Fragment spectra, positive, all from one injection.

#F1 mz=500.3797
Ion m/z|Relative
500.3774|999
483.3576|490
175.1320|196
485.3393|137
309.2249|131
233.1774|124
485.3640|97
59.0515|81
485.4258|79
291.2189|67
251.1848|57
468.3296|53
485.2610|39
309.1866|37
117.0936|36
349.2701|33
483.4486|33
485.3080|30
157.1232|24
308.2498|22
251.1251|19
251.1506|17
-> Ion formula probably C24H54NO9+. This spectrum alone may not be enough to confirm it. It comes off at 6.7 min.

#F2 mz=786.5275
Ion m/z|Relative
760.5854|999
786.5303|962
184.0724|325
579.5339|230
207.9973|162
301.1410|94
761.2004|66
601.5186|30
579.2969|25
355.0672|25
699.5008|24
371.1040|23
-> Ion formula probably C42H77NO10P+. It comes off at 6.7 min.

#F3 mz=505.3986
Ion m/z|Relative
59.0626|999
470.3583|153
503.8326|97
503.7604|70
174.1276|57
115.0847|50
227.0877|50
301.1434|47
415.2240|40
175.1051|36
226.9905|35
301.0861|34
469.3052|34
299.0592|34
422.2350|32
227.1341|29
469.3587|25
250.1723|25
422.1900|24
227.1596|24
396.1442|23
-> Precursor loses H2O + NH3 to 470.3583. Fragments with one fitting formula: 174.1276 C12H16N+. It comes off at 5.5 min.

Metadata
Species: Mus musculus
Run type: standard
Method: QTOF positive mode
Material: lipid standards
Data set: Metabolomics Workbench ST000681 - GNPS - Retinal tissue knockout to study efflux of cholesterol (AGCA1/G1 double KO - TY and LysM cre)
